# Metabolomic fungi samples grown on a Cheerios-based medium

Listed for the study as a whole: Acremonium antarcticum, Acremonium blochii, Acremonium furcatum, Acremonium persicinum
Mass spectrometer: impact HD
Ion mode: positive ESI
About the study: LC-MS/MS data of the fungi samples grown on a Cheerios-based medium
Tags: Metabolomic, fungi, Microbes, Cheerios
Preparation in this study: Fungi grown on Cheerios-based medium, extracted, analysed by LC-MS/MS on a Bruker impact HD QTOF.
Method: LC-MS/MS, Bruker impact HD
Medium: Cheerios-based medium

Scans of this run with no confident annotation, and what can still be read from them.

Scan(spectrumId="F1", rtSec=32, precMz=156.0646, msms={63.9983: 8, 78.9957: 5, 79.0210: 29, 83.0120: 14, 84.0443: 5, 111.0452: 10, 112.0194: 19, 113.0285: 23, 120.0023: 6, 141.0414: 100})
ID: Formula candidates: C7H10NO3+ 0.42. Low-mass fragments fit 83.0120 C4H3O2+.

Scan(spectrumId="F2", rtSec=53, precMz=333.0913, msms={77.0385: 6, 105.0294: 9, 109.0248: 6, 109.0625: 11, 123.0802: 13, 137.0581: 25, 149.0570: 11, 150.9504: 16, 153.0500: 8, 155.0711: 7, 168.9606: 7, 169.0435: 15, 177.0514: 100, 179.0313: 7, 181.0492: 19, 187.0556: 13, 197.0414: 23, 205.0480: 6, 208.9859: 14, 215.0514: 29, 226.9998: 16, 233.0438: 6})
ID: Low-mass fragments fit 123.0802 C8H11O+, 77.0385 C6H5+.

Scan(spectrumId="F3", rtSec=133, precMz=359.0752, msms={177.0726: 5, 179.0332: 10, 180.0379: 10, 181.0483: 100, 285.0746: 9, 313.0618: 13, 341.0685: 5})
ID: Tentative composition C18H15O8+.
Peak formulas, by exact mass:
- 179.0332 = C9H7O4+
- 181.0483 = C9H9O4+
- 285.0746 = C16H13O5+ loss of C2H2O3

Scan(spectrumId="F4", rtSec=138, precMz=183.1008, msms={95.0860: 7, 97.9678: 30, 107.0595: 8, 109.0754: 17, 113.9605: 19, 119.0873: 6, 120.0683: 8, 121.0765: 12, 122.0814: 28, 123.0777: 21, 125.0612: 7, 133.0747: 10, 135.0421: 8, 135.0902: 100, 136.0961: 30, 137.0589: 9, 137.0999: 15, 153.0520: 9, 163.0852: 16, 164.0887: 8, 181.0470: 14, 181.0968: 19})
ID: Tentative composition C10H15O3+. Much of the strong signal is not assigned to this ion.

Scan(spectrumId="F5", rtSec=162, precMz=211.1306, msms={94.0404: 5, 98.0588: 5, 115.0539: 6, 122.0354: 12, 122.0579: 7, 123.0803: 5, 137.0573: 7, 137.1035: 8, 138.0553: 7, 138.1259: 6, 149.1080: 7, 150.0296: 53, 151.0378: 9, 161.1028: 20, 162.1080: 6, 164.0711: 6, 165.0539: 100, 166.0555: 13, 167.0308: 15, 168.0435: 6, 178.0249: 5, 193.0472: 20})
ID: Low-mass fragments fit 138.1259 C9H16N+.

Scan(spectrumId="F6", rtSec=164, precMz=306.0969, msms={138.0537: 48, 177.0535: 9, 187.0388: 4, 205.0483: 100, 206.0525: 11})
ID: Tentative composition C15H16NO6+.
Peak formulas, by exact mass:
- 138.0537 = C7H8NO2+
- 177.0535 = C10H9O3+
- 205.0483 = C11H9O4+

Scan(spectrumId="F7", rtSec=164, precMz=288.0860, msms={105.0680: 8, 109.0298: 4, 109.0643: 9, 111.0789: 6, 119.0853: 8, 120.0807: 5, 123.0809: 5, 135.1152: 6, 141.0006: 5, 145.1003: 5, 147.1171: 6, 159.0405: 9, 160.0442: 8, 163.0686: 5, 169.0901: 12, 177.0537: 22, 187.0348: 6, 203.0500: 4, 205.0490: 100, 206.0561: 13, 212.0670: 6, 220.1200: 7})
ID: Tentative composition C15H14NO5+. This ion alone may not settle the call.
Peak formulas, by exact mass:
- 105.0680 = C8H9+
- 109.0643 = C7H9O+
- 119.0853 = C9H11+
- 120.0807 = C8H10N+
- 177.0537 = C10H9O3+
- 205.0490 = C11H9O4+ loss of C4H5NO
- 206.0561 = C11H10O4+•

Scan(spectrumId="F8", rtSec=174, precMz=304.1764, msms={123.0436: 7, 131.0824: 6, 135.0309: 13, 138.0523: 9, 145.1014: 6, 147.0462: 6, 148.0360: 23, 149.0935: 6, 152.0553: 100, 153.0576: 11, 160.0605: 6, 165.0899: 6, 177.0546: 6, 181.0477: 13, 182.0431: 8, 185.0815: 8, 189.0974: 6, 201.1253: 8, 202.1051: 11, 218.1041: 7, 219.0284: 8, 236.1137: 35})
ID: Losses from the precursor: C5H8 to 236.1137.
